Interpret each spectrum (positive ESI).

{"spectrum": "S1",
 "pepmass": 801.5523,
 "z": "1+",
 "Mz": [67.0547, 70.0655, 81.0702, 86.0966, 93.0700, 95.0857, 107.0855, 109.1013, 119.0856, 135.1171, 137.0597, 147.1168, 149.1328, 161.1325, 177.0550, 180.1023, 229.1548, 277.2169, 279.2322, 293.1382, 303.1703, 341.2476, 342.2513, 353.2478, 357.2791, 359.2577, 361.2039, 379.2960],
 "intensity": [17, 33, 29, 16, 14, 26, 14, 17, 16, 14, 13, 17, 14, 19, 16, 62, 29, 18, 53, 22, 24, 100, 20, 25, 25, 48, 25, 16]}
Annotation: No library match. No confident formula. Fragments with one fitting formula: 161.1325 C12H17+, 149.1328 C11H17+, 147.1168 C11H15+, 135.1171 C10H15+, 119.0856 C9H11+, 109.1013 C8H13+, 107.0855 C8H11+, 95.0857 C7H11+, 93.0700 C7H9+, 86.0966 C5H12N+, 81.0702 C6H9+, 70.0655 C4H8N+, 67.0547 C5H7+. It comes off at 3.9 min.

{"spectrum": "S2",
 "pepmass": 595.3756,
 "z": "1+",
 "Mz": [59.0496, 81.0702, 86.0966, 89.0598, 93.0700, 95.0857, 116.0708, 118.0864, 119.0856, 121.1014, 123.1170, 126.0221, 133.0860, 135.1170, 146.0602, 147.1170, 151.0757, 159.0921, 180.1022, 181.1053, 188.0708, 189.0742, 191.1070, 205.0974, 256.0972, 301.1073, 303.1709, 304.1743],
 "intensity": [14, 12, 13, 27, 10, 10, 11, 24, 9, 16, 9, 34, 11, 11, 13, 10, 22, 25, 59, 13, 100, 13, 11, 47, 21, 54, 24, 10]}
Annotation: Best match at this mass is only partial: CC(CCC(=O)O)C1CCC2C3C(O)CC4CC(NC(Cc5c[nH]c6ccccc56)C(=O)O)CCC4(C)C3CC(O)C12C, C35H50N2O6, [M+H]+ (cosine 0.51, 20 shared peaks). No confident formula. Fragments with one fitting formula: 159.0921 C10H11N2+, 151.0757 C9H11O2+, 147.1170 C11H15+, 135.1170 C10H15+, 133.0860 C6H13O3+, 123.1170 C9H15+, 119.0856 C9H11+, 118.0864 C5H12NO2+, 116.0708 C5H10NO2+, 95.0857 C7H11+, 93.0700 C7H9+, 89.0598 C4H9O2+, 86.0966 C5H12N+, 81.0702 C6H9+, 59.0496 C3H7O+. It comes off at 4.0 min.

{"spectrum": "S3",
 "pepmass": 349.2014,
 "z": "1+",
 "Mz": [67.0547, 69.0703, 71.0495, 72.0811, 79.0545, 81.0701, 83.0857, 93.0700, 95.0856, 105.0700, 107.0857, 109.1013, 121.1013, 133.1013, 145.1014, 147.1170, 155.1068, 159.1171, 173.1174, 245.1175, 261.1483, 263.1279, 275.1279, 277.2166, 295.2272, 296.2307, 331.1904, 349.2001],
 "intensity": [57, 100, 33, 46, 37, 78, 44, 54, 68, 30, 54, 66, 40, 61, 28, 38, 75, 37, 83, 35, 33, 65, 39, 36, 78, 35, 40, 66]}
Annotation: C20H29O5+; most likely C20H28O5 as [M+H]+. No structure assigned. (p = 0.73). It comes off at 4.1 min.
Peaks:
- 67.0547 = C5H7+
- 69.0703 = C5H9+
- 71.0495 = C4H7O+
- 79.0545 = C6H7+
- 81.0701 = C6H9+
- 83.0857 = C6H11+
- 93.0700 = C7H9+
- 95.0856 = C7H11+
- 105.0700 = C8H9+
- 107.0857 = C8H11+
- 109.1013 = C8H13+
- 133.1013 = C10H13+
- 145.1014 = C11H13+
- 147.1170 = C11H15+
- 155.1068 = C9H15O2+
- 159.1171 = C12H15+
- 173.1174 = C9H17O3+
- 245.1175 = C15H17O3+
- 261.1483 = C16H21O3+ loss of C4H8O2
- 263.1279 = C15H19O4+ loss of C5H10O
- 275.1279 = C16H19O4+ loss of C4H10O
- 277.2166 = C18H29O2+ loss of C2O3
- 331.1904 = C20H27O4+ loss of H2O
- 349.2001 = precursor
Possible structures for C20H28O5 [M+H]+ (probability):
- 0.11 Isocohumulone, CC(C)=CCC(=O)C1(O)C(O)=C(C(=O)C(C)C)C(=O)C1CC=C(C)C
- 0.89 not listed

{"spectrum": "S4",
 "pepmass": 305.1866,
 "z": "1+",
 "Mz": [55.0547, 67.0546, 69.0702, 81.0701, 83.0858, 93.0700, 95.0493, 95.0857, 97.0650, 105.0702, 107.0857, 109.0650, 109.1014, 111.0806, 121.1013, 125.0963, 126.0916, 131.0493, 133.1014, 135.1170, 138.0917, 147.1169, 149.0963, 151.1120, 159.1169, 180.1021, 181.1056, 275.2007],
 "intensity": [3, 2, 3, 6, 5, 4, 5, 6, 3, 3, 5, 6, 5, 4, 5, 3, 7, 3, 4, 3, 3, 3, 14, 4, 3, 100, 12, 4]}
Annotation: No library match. Tentative formulas, best first: C17H25N2O3+ (score 0.30, explains 90%). Fragments with one fitting formula: 149.0963 C10H13O+, 126.0916 C7H12NO+, 109.1014 C8H13+, 109.0650 C7H9O+, 107.0857 C8H11+, 95.0857 C7H11+, 81.0701 C6H9+. It comes off at 4.1 min.

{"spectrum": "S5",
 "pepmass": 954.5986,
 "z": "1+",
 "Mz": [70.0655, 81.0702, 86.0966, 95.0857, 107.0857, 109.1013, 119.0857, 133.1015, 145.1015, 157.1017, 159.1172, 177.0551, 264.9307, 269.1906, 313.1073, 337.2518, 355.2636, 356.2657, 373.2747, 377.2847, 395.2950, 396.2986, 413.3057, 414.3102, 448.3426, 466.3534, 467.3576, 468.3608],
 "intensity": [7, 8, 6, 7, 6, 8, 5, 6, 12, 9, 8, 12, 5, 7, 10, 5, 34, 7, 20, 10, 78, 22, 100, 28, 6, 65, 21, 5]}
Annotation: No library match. No confident formula. Fragments with one fitting formula: 159.1172 C12H15+, 157.1017 C12H13+, 145.1015 C11H13+, 133.1015 C10H13+, 109.1013 C8H13+, 107.0857 C8H11+, 95.0857 C7H11+, 86.0966 C5H12N+, 81.0702 C6H9+, 70.0655 C4H8N+. It comes off at 4.1 min.

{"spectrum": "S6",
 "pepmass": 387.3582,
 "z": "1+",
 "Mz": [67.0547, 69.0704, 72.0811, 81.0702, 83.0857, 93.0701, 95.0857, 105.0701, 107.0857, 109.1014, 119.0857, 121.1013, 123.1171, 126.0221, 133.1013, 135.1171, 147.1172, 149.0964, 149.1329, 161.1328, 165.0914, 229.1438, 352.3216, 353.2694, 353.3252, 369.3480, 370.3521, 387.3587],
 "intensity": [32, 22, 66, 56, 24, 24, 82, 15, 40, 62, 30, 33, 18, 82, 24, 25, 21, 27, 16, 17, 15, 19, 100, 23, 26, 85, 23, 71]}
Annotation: C22H47N2O3+; most likely C22H46N2O3 as [M+H]+. No structure assigned. (p = 0.89). It comes off at 4.3 min.
Peaks:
- 67.0547 = C5H7+
- 69.0704 = C5H9+
- 72.0811 = C4H10N+
- 81.0702 = C6H9+
- 83.0857 = C6H11+
- 93.0701 = C7H9+
- 95.0857 = C7H11+
- 105.0701 = C8H9+
- 107.0857 = C8H11+
- 109.1014 = C8H13+
- 119.0857 = C9H11+
- 123.1171 = C9H15+
- 133.1013 = C10H13+
- 135.1171 = C10H15+
- 147.1172 = C11H15+
- 149.0964 = C10H13O+
- 149.1329 = C11H17+
- 161.1328 = C12H17+
- 165.0914 = C10H13O2+
- 352.3216 = C22H42NO2+ loss of H2O + NH3
- 369.3480 = C22H45N2O2+ loss of H2O
- 387.3587 = precursor

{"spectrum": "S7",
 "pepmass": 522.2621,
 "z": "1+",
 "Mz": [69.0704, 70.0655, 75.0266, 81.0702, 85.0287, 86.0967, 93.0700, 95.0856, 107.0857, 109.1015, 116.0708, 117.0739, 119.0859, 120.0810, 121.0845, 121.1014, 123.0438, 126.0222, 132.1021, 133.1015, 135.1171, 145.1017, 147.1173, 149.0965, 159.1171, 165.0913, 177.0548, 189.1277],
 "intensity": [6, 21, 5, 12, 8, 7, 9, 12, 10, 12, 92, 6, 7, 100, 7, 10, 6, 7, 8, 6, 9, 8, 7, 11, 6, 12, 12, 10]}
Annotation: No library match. No confident formula. Fragments with one fitting formula: 159.1171 C12H15+, 149.0965 C10H13O+, 147.1173 C11H15+, 145.1017 C11H13+, 135.1171 C10H15+, 133.1015 C10H13+, 132.1021 C6H14NO2+, 123.0438 C7H7O2+, 120.0810 C8H10N+, 119.0859 C9H11+, 116.0708 C5H10NO2+, 109.1015 C8H13+, 107.0857 C8H11+, 95.0856 C7H11+, 93.0700 C7H9+, 86.0967 C5H12N+, 85.0287 C4H5O2+, 81.0702 C6H9+, 70.0655 C4H8N+, 69.0704 C5H9+. It comes off at 4.5 min.

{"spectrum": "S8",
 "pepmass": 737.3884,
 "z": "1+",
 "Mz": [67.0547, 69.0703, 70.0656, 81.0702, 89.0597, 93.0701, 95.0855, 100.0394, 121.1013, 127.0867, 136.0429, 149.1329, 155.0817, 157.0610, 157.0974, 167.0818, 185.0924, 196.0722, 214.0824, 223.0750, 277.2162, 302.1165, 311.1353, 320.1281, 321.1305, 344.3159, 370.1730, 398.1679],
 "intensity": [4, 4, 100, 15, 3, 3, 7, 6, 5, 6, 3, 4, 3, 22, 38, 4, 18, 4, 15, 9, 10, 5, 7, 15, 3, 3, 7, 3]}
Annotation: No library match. No confident formula. Fragments with one fitting formula: 157.0974 C7H13N2O2+, 157.0610 C6H9N2O3+, 127.0867 C6H11N2O+, 100.0394 C4H6NO2+, 95.0855 C7H11+, 81.0702 C6H9+, 70.0656 C4H8N+. It comes off at 4.8 min.

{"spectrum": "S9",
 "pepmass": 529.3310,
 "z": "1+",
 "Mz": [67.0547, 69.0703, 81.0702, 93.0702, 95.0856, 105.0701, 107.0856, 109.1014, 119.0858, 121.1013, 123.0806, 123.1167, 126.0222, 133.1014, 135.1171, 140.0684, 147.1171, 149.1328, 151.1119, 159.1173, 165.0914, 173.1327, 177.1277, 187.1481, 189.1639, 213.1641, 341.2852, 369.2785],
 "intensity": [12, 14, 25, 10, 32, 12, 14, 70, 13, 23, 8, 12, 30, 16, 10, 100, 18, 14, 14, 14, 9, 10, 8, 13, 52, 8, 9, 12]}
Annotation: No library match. No confident formula. Fragments with one fitting formula: 173.1327 C13H17+, 165.0914 C10H13O2+, 159.1173 C12H15+, 151.1119 C10H15O+, 149.1328 C11H17+, 147.1171 C11H15+, 135.1171 C10H15+, 133.1014 C10H13+, 123.1167 C9H15+, 123.0806 C8H11O+, 119.0858 C9H11+, 109.1014 C8H13+, 107.0856 C8H11+, 105.0701 C8H9+, 95.0856 C7H11+, 93.0702 C7H9+, 81.0702 C6H9+, 69.0703 C5H9+, 67.0547 C5H7+. It comes off at 4.8 min.

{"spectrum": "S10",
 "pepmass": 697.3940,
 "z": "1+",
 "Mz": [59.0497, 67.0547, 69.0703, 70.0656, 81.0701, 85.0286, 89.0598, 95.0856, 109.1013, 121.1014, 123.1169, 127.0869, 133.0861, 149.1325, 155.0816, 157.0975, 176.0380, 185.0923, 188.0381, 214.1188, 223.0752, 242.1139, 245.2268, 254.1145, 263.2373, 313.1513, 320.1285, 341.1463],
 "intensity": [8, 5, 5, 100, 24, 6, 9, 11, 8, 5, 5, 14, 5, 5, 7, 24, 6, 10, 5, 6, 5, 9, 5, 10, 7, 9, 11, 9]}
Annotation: Ion formula probably C33H57N6O8S+. This ion alone may not settle the call. (p = 0.55). It comes off at 4.9 min.
Peaks:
- 59.0497 = C3H7O+
- 67.0547 = C5H7+
- 69.0703 = C5H9+
- 70.0656 = C4H8N+
- 81.0701 = C6H9+
- 85.0286 = C4H5O2+
- 95.0856 = C7H11+
- 109.1013 = C8H13+
- 123.1169 = C9H15+
- 127.0869 = C6H11N2O+
- 149.1325 = C11H17+
- 155.0816 = C7H11N2O2+
- 157.0975 = C7H13N2O2+
- 176.0380 = C6H10NO3S+
- 185.0923 = C8H13N2O3+
- 188.0381 = C7H10NO3S+
- 214.1188 = C9H16N3O3+
- 242.1139 = C10H16N3O4+
- 245.2268 = C18H29+
- 254.1145 = C11H16N3O4+
- 263.2373 = C18H31O+
- 313.1513 = C13H21N4O5+
- 341.1463 = C14H21N4O6+

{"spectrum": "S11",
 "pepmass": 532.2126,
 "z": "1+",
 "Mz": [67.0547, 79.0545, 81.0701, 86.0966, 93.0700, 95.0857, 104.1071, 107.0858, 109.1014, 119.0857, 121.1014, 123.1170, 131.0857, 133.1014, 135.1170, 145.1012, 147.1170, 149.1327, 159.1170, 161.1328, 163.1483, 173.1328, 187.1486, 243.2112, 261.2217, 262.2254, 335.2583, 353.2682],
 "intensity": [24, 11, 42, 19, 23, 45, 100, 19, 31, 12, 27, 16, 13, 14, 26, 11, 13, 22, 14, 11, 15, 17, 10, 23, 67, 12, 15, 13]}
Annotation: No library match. Tentative formulas, best first: C34H30NO5+ (score 0.76, explains 96%). Under C34H30NO5+: main product ions: 187.1486 C14H19+, 173.1328 C13H17+, 163.1483 C12H19+, 161.1328 C12H17+, 159.1170 C12H15+, 149.1327 C11H17+, 147.1170 C11H15+, 145.1012 C11H13+, 135.1170 C10H15+, 133.1014 C10H13+, 131.0857 C10H11+, 123.1170 C9H15+, 119.0857 C9H11+, 109.1014 C8H13+, 107.0858 C8H11+, 104.1071 C5H14NO+, 95.0857 C7H11+, 93.0700 C7H9+, 86.0966 C5H12N+, 81.0701 C6H9+, 79.0545 C6H7+, 67.0547 C5H7+. It comes off at 4.9 min.

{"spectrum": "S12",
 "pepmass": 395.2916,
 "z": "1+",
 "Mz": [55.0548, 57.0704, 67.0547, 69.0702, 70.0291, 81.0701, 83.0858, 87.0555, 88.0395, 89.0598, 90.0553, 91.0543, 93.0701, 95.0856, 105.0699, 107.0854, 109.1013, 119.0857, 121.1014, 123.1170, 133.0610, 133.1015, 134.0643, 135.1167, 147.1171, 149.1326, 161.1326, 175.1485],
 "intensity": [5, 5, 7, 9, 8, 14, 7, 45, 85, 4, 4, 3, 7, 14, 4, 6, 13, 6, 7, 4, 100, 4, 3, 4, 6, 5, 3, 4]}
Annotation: Tentatively the lipid FA 18:2 amide of asparagine (C22H38N2O4, [M+H]+). (p = 0.68). It comes off at 5.4 min.
Peaks:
- 55.0548 = C4H7+
- 57.0704 = C4H9+
- 67.0547 = C5H7+
- 69.0702 = C5H9+
- 70.0291 = C3H4NO+
- 81.0701 = C6H9+
- 83.0858 = C6H11+
- 87.0555 = C3H7N2O+
- 88.0395 = C3H6NO2+
- 93.0701 = C7H9+
- 95.0856 = C7H11+
- 107.0854 = C8H11+
- 109.1013 = C8H13+
- 119.0857 = C9H11+
- 133.0610 = C4H9N2O3+
- 133.1015 = C10H13+
- 135.1167 = C10H15+
- 147.1171 = C11H15+
- 149.1326 = C11H17+
- 175.1485 = C13H19+

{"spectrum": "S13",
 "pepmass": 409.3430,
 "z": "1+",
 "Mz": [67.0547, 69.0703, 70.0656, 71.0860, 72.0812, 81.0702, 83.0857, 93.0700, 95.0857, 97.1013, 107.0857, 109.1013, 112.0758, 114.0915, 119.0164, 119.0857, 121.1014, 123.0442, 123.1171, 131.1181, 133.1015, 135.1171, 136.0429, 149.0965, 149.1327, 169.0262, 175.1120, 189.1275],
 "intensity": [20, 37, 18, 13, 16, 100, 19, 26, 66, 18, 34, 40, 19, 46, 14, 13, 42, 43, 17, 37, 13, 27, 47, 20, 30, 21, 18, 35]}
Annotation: Ion formula probably C24H45N2O3+. (p = 0.71). It comes off at 5.4 min.
Peaks:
- 67.0547 = C5H7+
- 69.0703 = C5H9+
- 70.0656 = C4H8N+
- 71.0860 = C5H11+
- 72.0812 = C4H10N+
- 81.0702 = C6H9+
- 83.0857 = C6H11+
- 93.0700 = C7H9+
- 95.0857 = C7H11+
- 97.1013 = C7H13+
- 107.0857 = C8H11+
- 109.1013 = C8H13+
- 112.0758 = C6H10NO+
- 114.0915 = C6H12NO+
- 119.0857 = C9H11+
- 123.0442 = C7H7O2+
- 123.1171 = C9H15+
- 131.1181 = C6H15N2O+
- 133.1015 = C10H13+
- 135.1171 = C10H15+
- 149.0965 = C10H13O+
- 149.1327 = C11H17+
- 175.1120 = C12H15O+
- 189.1275 = C13H17O+

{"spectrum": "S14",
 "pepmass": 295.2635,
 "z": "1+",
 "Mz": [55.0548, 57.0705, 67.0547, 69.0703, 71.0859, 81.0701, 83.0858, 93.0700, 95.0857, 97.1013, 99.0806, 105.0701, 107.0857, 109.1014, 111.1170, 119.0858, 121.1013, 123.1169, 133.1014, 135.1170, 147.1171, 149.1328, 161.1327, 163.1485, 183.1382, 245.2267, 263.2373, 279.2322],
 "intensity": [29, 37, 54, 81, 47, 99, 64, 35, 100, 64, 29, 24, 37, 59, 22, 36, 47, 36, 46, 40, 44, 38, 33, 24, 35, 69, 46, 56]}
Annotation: Tentatively the lipid FA 18:1;O methyl ester (C19H36O3, [M+H-H2O]+). (p = 0.66). It comes off at 5.7 min.
Peaks:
- 55.0548 = C4H7+
- 57.0705 = C4H9+
- 67.0547 = C5H7+
- 69.0703 = C5H9+
- 71.0859 = C5H11+
- 81.0701 = C6H9+
- 83.0858 = C6H11+
- 93.0700 = C7H9+
- 95.0857 = C7H11+
- 97.1013 = C7H13+
- 99.0806 = C6H11O+
- 105.0701 = C8H9+
- 107.0857 = C8H11+
- 109.1014 = C8H13+
- 111.1170 = C8H15+
- 119.0858 = C9H11+
- 123.1169 = C9H15+
- 133.1014 = C10H13+
- 135.1170 = C10H15+
- 147.1171 = C11H15+
- 149.1328 = C11H17+
- 161.1327 = C12H17+
- 163.1485 = C12H19+
- 183.1382 = C11H19O2+
- 245.2267 = C18H29+ loss of CH6O2
- 263.2373 = C18H31O+ loss of CH4O
- 279.2322 = C18H31O2+ loss of CH4

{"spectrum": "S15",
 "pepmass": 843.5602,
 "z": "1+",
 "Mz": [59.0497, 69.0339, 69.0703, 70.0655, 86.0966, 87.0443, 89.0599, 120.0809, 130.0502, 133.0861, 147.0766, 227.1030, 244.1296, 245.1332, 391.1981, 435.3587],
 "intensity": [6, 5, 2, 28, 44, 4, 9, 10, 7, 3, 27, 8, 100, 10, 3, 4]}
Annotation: Ion formula probably C45H75N6O9+. (p = 0.57). It comes off at 5.9 min.
Peaks:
- 59.0497 = C3H7O+
- 69.0339 = C4H5O+
- 70.0655 = C4H8N+
- 86.0966 = C5H12N+
- 120.0809 = C8H10N+
- 130.0502 = C5H8NO3+
- 147.0766 = C5H11N2O3+
- 227.1030 = C10H15N2O4+
- 244.1296 = C10H18N3O4+

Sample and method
Organism: Mus musculus
MS platform: Q Exactive
Preparation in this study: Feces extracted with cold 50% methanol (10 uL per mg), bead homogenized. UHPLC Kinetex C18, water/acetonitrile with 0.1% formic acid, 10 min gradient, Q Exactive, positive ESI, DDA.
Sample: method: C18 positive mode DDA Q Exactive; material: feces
Dataset: Maternal Infant Mouse Antibiotics
MassIVE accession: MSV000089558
